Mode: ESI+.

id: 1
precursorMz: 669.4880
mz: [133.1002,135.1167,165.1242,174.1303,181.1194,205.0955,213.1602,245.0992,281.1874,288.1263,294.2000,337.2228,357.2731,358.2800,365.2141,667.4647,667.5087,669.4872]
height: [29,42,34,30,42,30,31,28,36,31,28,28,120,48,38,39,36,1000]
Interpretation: Low-mass fragments fit 135.1167 C10H15+, 133.1002 C10H13+. It comes off at 6.3 min.

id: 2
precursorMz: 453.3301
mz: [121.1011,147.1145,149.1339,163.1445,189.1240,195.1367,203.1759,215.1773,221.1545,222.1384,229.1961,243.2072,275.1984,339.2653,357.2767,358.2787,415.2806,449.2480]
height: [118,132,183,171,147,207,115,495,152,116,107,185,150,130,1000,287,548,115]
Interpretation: Low-mass fragments fit 121.1011 C9H13+. It comes off at 6.2 min.

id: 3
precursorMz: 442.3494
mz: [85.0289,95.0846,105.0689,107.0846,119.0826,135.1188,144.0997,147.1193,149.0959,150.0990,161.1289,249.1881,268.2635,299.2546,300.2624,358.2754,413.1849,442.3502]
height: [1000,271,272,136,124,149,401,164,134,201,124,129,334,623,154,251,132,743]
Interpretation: Tentative composition C25H48NO5+. This scan alone may not settle the call. It comes off at 6.2 min.

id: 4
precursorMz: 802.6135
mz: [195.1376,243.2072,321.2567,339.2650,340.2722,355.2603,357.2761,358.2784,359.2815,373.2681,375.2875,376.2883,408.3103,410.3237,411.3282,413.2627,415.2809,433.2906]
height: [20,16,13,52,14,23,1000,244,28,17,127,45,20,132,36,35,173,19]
assignment: [null,null,null,null,null,null,"C24H37O2+",null,null,null,"C24H39O3+",null,null,"C24H44NO4+",null,null,null,null]
Interpretation: Tentative composition C48H84NO8+. Another ion of the same compound would help confirm this. Estimated probability 0.60. It comes off at 6.2 min.

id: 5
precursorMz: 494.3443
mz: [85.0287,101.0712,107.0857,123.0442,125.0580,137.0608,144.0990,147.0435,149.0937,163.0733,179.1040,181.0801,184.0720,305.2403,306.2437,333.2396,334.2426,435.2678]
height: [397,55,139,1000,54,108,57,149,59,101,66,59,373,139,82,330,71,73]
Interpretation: Low-mass fragments fit 123.0442 C7H7O2+, 107.0857 C8H11+, 101.0712 C4H9N2O+, 85.0287 C4H5O2+. It comes off at 6.2 min.

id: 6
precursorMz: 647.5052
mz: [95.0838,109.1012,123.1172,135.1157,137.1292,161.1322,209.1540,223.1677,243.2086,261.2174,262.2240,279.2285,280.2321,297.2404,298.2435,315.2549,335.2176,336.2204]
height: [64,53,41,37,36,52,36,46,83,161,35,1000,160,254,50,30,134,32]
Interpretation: Tentative composition C36H71O9+. This scan alone may not settle the call. Some main peaks are unassigned, so the spectrum may be mixed. It comes off at 6.2 min.

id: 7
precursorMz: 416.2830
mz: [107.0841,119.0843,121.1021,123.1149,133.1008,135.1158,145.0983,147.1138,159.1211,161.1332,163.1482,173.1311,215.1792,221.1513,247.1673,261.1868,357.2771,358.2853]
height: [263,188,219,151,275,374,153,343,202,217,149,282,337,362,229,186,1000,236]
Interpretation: Likely Deoxycholic acid, CC(CCC(=O)O)C1CCC2C3CCC4CC(O)CCC4(C)C3CC(O)C12C or a close isomer (C24H40O4, [M+Na]+). The selected precursor is its M+1 isotope peak. Estimated probability 0.73. It comes off at 6.2 min.

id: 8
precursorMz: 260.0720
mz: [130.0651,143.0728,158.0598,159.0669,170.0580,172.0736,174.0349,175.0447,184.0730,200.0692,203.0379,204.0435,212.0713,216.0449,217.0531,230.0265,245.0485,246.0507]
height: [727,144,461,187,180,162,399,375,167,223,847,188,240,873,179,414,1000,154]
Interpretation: Low-mass fragments fit 130.0651 C9H8N+. Possible markers: 130.0651 (indole methylene). Ranked ion formulas (unconfirmed): C14H11FNO3+ (score 0.17, explains 72%). It comes off at 6.2 min.

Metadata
Source: Mus musculus
Instrument: maXis
Preparation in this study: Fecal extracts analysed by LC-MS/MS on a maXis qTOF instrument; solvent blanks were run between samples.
Sample: treatment: antibiotics (ampicillin, vancomycin, neomycin, metronidazole) and bile acid gavage; method: maXis qTOF, LC-MS/MS; material: feces; time: before antibiotics
Dataset: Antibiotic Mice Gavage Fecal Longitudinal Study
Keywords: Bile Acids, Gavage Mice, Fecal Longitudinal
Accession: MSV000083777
